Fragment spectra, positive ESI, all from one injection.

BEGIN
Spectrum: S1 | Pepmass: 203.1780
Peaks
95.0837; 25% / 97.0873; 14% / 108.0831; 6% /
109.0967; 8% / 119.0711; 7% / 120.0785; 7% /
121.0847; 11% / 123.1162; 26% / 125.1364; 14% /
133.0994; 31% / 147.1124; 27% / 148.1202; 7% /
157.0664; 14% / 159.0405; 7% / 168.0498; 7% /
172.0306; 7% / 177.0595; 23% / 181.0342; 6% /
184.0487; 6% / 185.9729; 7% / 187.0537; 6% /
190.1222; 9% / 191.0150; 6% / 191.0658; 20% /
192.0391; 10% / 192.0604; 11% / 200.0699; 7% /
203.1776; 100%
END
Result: The ion is C15H23+. A better scan would help confirm this. tR 370 s.

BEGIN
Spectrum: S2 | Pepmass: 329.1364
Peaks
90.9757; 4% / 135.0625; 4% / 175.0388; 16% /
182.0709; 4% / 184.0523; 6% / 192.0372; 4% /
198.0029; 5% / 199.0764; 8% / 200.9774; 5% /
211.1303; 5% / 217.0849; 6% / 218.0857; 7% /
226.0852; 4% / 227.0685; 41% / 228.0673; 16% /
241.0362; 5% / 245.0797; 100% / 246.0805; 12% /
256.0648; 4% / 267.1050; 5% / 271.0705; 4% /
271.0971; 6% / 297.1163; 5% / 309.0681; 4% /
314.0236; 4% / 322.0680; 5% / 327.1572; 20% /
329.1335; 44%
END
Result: Likely formula C19H20O5 ([M+H]+, ion C19H21O5+). A better scan would help confirm this. Confidence 0.78. tR 353 s.
Assigned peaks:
329.1335: precursor
245.0797: C14H13O4+ (loss of C5H8O)
227.0685: C14H11O3+ (loss of C5H10O2)
217.0849: C13H13O3+ (loss of C6H8O2)
175.0388: C10H7O3+ (loss of C9H14O2)

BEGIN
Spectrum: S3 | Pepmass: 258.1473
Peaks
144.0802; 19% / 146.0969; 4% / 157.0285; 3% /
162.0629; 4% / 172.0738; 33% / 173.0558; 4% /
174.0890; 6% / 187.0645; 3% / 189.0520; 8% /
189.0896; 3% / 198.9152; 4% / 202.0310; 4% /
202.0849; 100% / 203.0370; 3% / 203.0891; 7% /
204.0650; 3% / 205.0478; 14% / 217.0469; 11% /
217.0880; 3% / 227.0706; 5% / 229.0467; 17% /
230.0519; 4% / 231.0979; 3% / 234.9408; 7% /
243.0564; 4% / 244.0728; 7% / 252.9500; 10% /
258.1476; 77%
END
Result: Best ion formula, uncertain: C16H20NO2+. A better scan would help confirm this. Confidence 0.84. tR 379 s.
Assigned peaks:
258.1476: precursor
202.0849: C12H12NO2+ (loss of C4H8)
174.0890: C11H12NO+ (loss of C5H8O)
172.0738: C11H10NO+ (loss of C5H10O)
144.0802: C10H10N+ (loss of C6H10O2)

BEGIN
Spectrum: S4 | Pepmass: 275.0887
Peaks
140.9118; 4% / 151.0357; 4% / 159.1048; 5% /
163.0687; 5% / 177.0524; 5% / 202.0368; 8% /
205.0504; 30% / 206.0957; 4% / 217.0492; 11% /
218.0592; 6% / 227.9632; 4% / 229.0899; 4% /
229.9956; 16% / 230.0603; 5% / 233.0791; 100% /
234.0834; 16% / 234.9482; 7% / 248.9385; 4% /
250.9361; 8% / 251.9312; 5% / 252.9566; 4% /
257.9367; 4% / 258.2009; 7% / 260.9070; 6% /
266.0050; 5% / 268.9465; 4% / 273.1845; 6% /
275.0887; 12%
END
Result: Likely formula C15H14O5 ([M+H]+, ion C15H15O5+). A better scan would help confirm this. Confidence 0.76. tR 387 s.
Assigned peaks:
275.0887: precursor
233.0791: C13H13O4+ (loss of C2H2O)
217.0492: C12H9O4+ (loss of C3H6O)
177.0524: C10H9O3+ (loss of C5H6O2)

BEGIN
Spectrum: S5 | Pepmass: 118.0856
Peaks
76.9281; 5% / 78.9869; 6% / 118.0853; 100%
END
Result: Best ion formula, uncertain: C5H12NO2+. A better scan would help confirm this. tR 393 s.

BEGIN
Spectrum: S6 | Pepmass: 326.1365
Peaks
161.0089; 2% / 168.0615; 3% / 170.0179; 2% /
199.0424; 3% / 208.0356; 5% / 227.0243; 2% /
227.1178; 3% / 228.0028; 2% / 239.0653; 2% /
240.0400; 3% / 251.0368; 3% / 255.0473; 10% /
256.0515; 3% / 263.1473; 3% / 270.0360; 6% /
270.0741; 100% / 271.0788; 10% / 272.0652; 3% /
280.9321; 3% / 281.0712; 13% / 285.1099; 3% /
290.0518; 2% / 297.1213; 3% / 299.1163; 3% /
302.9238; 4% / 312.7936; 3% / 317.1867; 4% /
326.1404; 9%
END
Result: Best ion formula, uncertain: C19H20NO4+. A better scan would help confirm this. Confidence 0.81. tR 372 s.
Chance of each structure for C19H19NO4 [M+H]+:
Glycocitrine-I, CC(C)=CCc1c(O)cc(O)c2c(=O)c3cccc(O)c3n(C)c12: 0.10
Junosine, CC(C)=CCc1c(O)cc2c(c1O)c(=O)c1cccc(O)c1n2C: 0.09
Buxifoliadine C, COc1cc2[nH]c3c(O)cccc3c(=O)c2c(O)c1CC=C(C)C: 0.08
other: 0.73
Assigned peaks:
270.0741: C15H12NO4+ (loss of C4H8)

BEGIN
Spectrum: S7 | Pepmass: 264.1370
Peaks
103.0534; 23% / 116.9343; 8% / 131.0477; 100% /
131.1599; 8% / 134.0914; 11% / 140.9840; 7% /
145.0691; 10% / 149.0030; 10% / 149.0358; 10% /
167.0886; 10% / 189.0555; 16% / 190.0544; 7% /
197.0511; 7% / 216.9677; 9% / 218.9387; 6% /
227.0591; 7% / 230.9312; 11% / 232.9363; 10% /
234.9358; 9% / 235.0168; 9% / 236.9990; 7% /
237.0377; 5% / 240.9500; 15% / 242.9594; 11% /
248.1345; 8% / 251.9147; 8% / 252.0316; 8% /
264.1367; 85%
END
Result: Likely formula C18H17NO ([M+H]+, ion C18H18NO+). A better scan would help confirm this. Confidence 0.82. tR 377 s.
Chance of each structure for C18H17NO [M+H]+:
N-methyl-3-phenyl-N-[(Z)-2-phenylethenyl]prop-2-enamide, CN(C=Cc1ccccc1)C(=O)C=Cc1ccccc1: 0.44
other: 0.56
Assigned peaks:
264.1367: precursor
131.0477: C9H7O+ (loss of C9H11N)
103.0534: C8H7+ (loss of C10H11NO)

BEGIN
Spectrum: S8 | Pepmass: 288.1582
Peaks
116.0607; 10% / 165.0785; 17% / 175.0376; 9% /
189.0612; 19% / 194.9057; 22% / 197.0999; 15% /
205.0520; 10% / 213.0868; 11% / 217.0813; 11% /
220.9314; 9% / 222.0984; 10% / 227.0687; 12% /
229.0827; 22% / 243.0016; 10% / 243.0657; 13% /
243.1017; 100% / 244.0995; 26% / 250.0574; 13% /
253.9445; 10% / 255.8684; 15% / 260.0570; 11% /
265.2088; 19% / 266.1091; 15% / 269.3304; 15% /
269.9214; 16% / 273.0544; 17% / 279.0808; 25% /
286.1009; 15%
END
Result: Best ion formula, uncertain: C17H22NO3+. Some main peaks are unassigned, so the spectrum may be mixed. tR 365 s.

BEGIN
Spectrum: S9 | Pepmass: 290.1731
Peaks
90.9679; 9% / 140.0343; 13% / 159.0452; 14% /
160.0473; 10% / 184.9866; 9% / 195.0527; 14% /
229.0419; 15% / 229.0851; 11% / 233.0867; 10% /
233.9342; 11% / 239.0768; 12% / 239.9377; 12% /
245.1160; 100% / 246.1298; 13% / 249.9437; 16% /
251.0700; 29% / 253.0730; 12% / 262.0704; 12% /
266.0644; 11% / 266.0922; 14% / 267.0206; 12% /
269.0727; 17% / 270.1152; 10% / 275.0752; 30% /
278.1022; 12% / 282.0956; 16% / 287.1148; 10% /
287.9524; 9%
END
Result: The ion is C17H24NO3+. A better scan would help confirm this. Some main peaks are unassigned, so the spectrum may be mixed. tR 400 s.

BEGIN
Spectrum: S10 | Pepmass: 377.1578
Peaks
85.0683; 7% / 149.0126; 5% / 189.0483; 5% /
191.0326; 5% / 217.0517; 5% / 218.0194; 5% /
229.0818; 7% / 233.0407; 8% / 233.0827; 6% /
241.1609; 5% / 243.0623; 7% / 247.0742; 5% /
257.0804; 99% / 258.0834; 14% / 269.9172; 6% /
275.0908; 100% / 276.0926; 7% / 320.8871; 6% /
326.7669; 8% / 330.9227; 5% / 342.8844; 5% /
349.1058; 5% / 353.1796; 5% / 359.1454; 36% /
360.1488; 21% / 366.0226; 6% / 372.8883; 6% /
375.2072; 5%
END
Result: The ion is C20H25O7+. A better scan would help confirm this. Confidence 0.92. tR 383 s.
Assigned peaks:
359.1454: C20H23O6+ (loss of H2O)
275.0908: C15H15O5+ (loss of C5H10O2)
257.0804: C15H13O4+ (loss of C5H12O3)
247.0742: C17H11O2+ (loss of C3H14O5)
243.0623: C14H11O4+ (loss of C6H14O3)
233.0407: C12H9O5+ (loss of C8H16O2)
191.0326: C10H7O4+ (loss of C10H18O3)

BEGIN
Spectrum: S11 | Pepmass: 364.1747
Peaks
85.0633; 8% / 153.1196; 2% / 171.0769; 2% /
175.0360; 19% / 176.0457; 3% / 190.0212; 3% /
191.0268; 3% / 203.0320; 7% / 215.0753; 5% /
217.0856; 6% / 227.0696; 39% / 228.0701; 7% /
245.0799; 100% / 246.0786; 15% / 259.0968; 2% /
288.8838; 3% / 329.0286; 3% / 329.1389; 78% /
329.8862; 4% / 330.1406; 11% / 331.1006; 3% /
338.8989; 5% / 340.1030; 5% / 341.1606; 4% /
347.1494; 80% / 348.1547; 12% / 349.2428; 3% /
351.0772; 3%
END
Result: [M+NH4]+ of C19H22O6; a weak lead is CC(C)CC(=O)OC1C(O)c2c(ccc3ccc(=O)oc23)OC1(C)C or something close to it. tR 354 s.

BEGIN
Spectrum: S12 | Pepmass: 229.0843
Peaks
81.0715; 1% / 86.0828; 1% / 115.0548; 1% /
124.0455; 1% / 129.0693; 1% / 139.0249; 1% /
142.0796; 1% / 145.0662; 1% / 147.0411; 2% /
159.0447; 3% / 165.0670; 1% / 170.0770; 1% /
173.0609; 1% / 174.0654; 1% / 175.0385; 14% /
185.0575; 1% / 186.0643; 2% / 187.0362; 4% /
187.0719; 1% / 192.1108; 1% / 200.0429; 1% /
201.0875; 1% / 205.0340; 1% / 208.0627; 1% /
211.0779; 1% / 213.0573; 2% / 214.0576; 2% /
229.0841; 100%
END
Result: Likely formula C14H12O3 ([M+H]+, ion C14H13O3+). Class: Coumarins and derivatives. A better scan would help confirm this. Confidence 0.80. tR 389 s.
Chance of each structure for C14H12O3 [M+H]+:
Seselin, CC1(C)C=Cc2c(ccc3ccc(=O)oc23)O1: 0.08
angenomalin, C=C(C)C1Cc2c(ccc3ccc(=O)oc23)O1: 0.07
other: 0.85
Assigned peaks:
229.0841: precursor
187.0362: C11H7O3+ (loss of C3H6)
185.0575: C12H9O2+ (loss of C2H4O)
175.0385: C10H7O3+ (loss of C4H6)
165.0670: C13H9+ (loss of CH2O2 + H2O)
129.0693: C10H9+ (loss of C4H4O3)

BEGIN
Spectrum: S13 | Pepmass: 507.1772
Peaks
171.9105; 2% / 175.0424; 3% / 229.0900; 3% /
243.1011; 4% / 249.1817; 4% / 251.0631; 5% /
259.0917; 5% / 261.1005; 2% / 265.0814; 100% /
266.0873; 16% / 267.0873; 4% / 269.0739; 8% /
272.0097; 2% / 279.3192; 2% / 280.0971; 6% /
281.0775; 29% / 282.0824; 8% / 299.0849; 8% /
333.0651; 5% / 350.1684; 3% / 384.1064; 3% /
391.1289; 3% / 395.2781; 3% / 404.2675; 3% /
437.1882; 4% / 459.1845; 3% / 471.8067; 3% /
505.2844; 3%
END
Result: Best ion formula, uncertain: C30H28NaO6+. A better scan would help confirm this. Confidence 0.84. tR 366 s.
Assigned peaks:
299.0849: C15H16NaO5+
269.0739: C14H14NaO4+
259.0917: C13H16NaO4+

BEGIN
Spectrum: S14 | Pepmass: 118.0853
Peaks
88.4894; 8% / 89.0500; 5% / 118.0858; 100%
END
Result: Best ion formula, uncertain: C5H12NO2+. A better scan would help confirm this. tR 386 s.

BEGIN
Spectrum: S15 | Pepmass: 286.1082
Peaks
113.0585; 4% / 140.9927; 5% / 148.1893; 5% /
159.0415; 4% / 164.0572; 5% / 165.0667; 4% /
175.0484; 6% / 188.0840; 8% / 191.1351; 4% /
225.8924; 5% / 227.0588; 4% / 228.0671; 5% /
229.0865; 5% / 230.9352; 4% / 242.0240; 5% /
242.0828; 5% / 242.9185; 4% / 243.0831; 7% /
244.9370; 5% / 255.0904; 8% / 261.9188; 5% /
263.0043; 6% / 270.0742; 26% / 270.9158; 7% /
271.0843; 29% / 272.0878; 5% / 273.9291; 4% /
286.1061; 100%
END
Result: Best ion formula, uncertain: C16H16NO4+. tR 377 s.

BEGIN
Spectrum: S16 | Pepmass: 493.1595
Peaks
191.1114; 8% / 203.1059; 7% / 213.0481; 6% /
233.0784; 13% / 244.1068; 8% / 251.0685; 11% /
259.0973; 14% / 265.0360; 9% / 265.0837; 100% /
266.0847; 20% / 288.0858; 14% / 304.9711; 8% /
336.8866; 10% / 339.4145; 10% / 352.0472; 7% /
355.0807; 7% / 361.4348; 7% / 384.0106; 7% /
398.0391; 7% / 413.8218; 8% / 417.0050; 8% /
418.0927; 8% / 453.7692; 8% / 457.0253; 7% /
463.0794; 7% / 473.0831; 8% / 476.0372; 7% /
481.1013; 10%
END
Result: Best ion formula, uncertain: C29H26NaO6+. A better scan would help confirm this. Confidence 0.73. tR 365 s.
Assigned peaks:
251.0685: C16H11O3+
203.1059: C13H15O2+

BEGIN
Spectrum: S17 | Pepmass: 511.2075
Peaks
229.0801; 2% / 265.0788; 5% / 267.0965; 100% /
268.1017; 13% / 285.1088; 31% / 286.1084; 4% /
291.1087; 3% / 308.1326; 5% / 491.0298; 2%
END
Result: Best ion formula, uncertain: C30H32NaO6+. Confidence 0.67. tR 400 s.
Assigned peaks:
267.0965: C15H16NaO3+

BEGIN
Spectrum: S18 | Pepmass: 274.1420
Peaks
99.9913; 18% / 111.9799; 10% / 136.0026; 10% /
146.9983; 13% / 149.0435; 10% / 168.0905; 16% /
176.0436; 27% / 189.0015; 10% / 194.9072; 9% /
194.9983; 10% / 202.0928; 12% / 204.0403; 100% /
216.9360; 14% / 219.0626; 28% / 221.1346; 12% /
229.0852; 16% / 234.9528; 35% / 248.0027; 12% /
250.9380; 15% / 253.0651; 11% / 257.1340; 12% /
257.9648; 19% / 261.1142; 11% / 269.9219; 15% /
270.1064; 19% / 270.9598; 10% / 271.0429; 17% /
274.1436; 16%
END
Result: Best ion formula, uncertain: C16H20NO3+. A better scan would help confirm this. Some main peaks are unassigned, so the spectrum may be mixed. tR 375 s.

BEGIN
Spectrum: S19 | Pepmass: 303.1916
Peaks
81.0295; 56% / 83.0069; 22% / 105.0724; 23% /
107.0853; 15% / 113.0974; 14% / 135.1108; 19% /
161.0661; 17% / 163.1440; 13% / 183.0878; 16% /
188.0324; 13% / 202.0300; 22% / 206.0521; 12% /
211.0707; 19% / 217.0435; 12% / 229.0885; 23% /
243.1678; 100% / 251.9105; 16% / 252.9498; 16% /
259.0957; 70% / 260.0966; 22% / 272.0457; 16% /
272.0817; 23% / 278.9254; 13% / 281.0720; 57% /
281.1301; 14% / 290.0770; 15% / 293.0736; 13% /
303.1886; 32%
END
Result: Best ion formula, uncertain: C17H28NaO3+. A better scan would help confirm this. Some main peaks are unassigned, so the spectrum may be mixed. tR 370 s.

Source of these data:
Source: Citrus sinensis
MS platform: maXis 4G
Preparation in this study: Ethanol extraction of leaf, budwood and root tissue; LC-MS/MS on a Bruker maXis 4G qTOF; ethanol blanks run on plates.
Material: Roots
Setting: orchard grove
Strain: Valencia scion
Disease rating: 5
Genotype: rootstock Swingle
Extract: ethanol
Data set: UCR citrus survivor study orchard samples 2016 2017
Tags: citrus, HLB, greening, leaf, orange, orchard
